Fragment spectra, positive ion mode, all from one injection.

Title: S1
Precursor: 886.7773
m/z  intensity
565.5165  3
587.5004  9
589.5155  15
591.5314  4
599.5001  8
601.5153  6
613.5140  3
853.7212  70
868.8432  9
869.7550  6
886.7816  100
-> Composition C56H104NO6+; not identified further. Retention 625 s.

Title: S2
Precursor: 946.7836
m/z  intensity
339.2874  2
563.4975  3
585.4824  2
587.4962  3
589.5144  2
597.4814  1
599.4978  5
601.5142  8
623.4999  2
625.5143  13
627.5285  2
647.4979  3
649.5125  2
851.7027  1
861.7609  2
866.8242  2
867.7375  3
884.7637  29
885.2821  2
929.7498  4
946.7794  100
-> Composition C61H104NO6+; not identified further. Retention 613 s.

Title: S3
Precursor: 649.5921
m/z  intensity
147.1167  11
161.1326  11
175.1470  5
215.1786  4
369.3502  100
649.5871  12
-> A weak lead: CE 18:2, C45H76O2, [M+H]+. (p = 0.56). Retention 652 s.
Peaks:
  649.5871: precursor
  369.3502: C27H45+
  215.1786: C16H23+
  175.1470: C13H19+
  161.1326: C12H17+
  147.1167: C11H15+

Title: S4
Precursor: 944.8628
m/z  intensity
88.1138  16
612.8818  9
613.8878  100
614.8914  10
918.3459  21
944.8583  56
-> Composition C60H114NO6+; not identified further. A better scan would help confirm this. Much of the strong signal is not assigned to this ion. Retention 630 s.

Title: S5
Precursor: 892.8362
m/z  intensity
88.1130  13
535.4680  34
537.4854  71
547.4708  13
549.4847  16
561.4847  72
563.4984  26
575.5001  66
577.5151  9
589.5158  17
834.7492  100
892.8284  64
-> Ion formula probably C56H110NO6+. A better scan would help confirm this. (p = 0.61). Retention 617 s.
Peaks:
  892.8284: precursor
  834.7492: C52H100NO6+ loss of C4H10
  577.5151: C37H69O4+
  563.4984: C36H67O4+
  549.4847: C35H65O4+
  537.4854: C34H65O4+
  535.4680: C34H63O4+

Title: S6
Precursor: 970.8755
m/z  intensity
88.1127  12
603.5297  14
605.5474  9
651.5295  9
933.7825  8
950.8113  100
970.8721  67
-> Ion formula probably C62H116NO6+. Much of the strong signal is not assigned to this ion. Retention 634 s.

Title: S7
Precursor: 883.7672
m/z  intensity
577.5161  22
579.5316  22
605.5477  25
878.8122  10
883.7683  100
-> Ion formula probably C55H104NaO6+. Retention 653 s.

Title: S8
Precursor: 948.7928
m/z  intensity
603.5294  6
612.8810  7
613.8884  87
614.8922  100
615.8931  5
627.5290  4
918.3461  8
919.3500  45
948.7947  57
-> Ion formula probably C61H106NO6+. Much of the strong signal is not assigned to this ion. Retention 626 s.

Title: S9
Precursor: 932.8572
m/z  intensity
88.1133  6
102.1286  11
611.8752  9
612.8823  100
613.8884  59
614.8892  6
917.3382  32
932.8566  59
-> Ion formula probably C59H114NO6+. A better scan would help confirm this. Much of the strong signal is not assigned to this ion. Retention 629 s.

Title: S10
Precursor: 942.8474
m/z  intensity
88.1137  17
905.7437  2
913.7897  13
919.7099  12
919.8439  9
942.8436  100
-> Ion formula probably C60H112NO6+. A better scan would help confirm this. Retention 619 s.

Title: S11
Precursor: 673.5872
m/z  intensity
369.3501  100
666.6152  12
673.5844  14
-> Likely the lipid CE 20:4 (C47H76O2, [M+H]+). A better scan would help confirm this. (p = 0.74). Retention 640 s.
Peaks:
  673.5844: precursor
  369.3501: C27H45+

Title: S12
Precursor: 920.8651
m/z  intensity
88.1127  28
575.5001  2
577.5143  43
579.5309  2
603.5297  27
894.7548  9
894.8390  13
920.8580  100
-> Ion formula probably C58H114NO6+. Class: Glycerolipids. (p = 0.89). Retention 638 s.
Peaks:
  920.8580: precursor
  579.5309: C37H71O4+
  577.5143: C37H69O4+

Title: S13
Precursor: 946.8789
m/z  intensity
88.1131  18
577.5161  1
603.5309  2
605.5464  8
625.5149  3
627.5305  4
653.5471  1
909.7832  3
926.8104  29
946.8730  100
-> Ion formula probably C60H116NO6+. Retention 639 s.

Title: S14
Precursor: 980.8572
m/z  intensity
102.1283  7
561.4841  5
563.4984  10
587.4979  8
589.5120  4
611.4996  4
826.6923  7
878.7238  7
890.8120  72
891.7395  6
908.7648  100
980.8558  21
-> Ion formula probably C63H114NO6+. A better scan would help confirm this. (p = 0.70). Retention 611 s.
Peaks:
  980.8558: precursor
  908.7648: C58H102NO6+ loss of C5H12
  826.6923: C52H92NO6+ loss of C11H22
  611.4996: C40H67O4+
  563.4984: C36H67O4+
  561.4841: C36H65O4+

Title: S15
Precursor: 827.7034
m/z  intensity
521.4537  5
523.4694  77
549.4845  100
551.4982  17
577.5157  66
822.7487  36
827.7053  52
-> Ion formula probably C51H96NaO6+. (p = 0.58). Retention 624 s.
Peaks:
  827.7053: precursor
  551.4982: C33H68NaO4+

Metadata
Species: Homo sapiens
Material: plasma
Title: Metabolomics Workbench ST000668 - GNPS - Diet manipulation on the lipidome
